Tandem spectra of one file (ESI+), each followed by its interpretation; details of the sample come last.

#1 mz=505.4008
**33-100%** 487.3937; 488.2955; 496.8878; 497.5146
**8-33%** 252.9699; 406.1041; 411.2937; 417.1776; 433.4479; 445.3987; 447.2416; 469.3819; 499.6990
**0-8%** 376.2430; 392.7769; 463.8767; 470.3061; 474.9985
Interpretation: Ion formula probably C30H53N2O4+. This scan alone may not settle the call. Retention 1699 s.

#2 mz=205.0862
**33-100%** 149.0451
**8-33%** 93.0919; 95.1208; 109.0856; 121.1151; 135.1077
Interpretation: Ion formula probably C12H13O3+. This scan alone may not settle the call. Much of the strong signal is not assigned to this ion. Retention 1702 s.

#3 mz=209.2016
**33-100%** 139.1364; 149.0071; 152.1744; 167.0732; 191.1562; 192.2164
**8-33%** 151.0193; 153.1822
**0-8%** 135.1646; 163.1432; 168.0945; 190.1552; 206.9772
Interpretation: Ion formula C13H25N2+; adduct and structure open. This scan alone may not settle the call. Retention 1705 s.

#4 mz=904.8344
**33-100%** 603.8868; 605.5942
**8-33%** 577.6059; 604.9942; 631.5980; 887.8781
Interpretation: Ion formula C57H110NO6+; adduct and structure open. This scan alone may not settle the call. Retention 1708 s.

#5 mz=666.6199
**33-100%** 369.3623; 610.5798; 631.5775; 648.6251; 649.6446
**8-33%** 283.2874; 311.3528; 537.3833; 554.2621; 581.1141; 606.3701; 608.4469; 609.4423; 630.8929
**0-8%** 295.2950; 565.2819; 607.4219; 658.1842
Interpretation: Ion formula probably C45H80NO2+. Retention 1709 s.

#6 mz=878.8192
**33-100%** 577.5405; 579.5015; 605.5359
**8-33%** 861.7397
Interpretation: Ion formula probably C55H108NO6+. Retention 1711 s.

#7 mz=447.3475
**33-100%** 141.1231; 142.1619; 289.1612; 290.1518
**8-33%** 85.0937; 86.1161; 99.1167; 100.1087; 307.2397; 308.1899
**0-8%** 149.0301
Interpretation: Ion formula probably C28H47O4+. Much of the strong signal is not assigned to this ion. Retention 1715 s.

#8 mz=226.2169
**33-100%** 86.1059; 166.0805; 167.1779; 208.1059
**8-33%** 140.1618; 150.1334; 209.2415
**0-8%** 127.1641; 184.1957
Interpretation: Ion formula probably C14H28NO+. This scan alone may not settle the call. Retention 1721 s.

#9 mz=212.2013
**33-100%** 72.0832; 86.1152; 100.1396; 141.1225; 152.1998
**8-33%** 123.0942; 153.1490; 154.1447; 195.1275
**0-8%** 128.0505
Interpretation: Ion formula probably C13H26NO+. This scan alone may not settle the call. Much of the strong signal is not assigned to this ion. Retention 1724 s.

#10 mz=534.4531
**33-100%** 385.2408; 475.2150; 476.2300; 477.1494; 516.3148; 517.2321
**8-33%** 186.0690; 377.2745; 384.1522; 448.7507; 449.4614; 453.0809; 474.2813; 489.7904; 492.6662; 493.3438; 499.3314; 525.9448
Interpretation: Ion formula probably C33H60NO4+. This scan alone may not settle the call. Retention 1728 s.

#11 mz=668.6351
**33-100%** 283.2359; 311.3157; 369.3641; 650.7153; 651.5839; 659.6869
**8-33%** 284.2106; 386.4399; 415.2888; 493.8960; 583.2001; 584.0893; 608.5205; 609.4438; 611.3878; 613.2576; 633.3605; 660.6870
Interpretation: Ion formula probably C45H82NO2+. This scan alone may not settle the call. Retention 1740 s.

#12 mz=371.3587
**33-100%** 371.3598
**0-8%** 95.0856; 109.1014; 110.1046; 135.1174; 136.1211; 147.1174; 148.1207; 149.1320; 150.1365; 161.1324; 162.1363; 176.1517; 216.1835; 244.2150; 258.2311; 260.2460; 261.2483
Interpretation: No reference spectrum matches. No confident formula. By mass alone: 147.1174 C11H15+, 135.1174 C10H15+, 109.1014 C8H13+, 95.0856 C7H11+. Retention 1742 s.

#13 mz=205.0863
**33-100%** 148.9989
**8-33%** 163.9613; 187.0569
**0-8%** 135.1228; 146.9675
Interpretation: Ion formula probably C12H13O3+. This scan alone may not settle the call. Much of the strong signal is not assigned to this ion. Retention 1750 s.

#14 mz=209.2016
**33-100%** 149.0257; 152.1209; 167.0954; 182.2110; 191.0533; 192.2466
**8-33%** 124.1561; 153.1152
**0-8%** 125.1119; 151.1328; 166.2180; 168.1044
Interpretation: Ion formula C13H25N2+; adduct and structure open. This scan alone may not settle the call. Retention 1759 s.

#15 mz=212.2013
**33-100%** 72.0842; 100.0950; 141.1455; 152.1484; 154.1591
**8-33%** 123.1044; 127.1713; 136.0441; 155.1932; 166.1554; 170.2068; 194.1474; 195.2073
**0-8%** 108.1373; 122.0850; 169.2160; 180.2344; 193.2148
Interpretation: Ion formula probably C13H26NO+. Much of the strong signal is not assigned to this ion. Retention 1766 s.

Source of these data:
Mass spectrometer: LTQ Velos ETD
This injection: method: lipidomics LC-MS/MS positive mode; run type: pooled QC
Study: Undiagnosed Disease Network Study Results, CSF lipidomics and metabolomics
Keywords: metabolomics, lipidomics, rare disease, undiagnosed diseases, cerebrospinal fluid
Accession: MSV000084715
